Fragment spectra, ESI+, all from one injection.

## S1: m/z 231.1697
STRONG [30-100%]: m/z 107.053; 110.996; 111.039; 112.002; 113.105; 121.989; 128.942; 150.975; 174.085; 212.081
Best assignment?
Unknown. tR 4.5 min.

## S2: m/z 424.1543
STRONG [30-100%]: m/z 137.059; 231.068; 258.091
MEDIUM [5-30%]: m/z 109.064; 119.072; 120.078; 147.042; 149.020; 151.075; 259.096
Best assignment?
Ranked ion formulas (unconfirmed): C19H26N3O6S+ (100% of fragment height). tR 9.7 min.

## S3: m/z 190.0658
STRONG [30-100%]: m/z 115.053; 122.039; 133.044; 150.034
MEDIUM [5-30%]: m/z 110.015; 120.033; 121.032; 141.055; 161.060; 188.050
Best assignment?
No annotation. tR 10.0 min.

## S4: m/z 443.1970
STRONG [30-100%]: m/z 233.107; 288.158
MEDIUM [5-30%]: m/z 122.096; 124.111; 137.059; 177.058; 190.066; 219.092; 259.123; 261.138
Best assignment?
Tentatively COc1cc(C(C)=O)ccc1OCCC[N+]1([O-])CCC(c2noc3cc(F)ccc23)CC1 or a related isomer (C24H27FN2O5, [M+H]+). (p = 0.52). tR 10.6 min.
Possible structures for C24H27FN2O5 [M+H]+ (probability): COc1cc(C(C)=O)ccc1OCCC[N+]1([O-])CCC(c2noc3cc(F)ccc23)CC1: 0.30; COc1cc(C(C)=O)ccc1OCCCN1CCC(c2c3ccc(F)cc3o[n+]2[O-])CC1: 0.06; none of these: 0.64

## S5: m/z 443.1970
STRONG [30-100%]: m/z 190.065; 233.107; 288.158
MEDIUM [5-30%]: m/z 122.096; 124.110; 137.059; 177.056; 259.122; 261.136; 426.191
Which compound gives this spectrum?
Tentatively COc1cc(C(C)=O)ccc1OCCC[N+]1([O-])CCC(c2noc3cc(F)ccc23)CC1 or a related isomer (C24H27FN2O5, [M+H]+). (p = 0.52). tR 11.4 min.
Possible structures for C24H27FN2O5 [M+H]+ (probability): COc1cc(C(C)=O)ccc1OCCC[N+]1([O-])CCC(c2noc3cc(F)ccc23)CC1: 0.30; COc1cc(C(C)=O)ccc1OCCCN1CCC(c2c3ccc(F)cc3o[n+]2[O-])CC1: 0.06; none of these: 0.64

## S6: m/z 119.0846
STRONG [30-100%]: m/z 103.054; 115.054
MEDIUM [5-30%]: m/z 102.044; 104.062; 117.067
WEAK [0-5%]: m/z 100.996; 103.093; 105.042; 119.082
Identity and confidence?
Tentative composition C9H11+. (p = 0.90). tR 13.7 min.

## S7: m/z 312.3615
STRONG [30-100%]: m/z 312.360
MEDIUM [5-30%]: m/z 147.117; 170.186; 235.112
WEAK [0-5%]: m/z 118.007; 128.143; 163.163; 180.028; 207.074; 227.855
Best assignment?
By mass alone: 128.143 C8H18N+. tR 22.0 min.

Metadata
Species named by the depositors: Environmental
Instrument: Agilent 6545 LC/Q-TOF
Study design: Ex vivo communities derived from human microbiome samples were incubated with a range of drugs to study microbial drug metabolism. Runs cover drug incubations in several donor communities and in GAM medium with each drug.
Sample metadata: medium: GAM medium
Data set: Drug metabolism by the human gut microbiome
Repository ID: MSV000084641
